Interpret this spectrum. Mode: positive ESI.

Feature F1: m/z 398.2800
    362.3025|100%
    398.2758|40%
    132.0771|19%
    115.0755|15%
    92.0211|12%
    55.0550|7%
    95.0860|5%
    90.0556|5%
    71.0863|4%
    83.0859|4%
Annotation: Small ions: 115.0755 C6H11O2+, 95.0860 C7H11+. Retention 314 s.

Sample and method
Species: Homo sapiens
MS platform: Q-Exactive MS
Study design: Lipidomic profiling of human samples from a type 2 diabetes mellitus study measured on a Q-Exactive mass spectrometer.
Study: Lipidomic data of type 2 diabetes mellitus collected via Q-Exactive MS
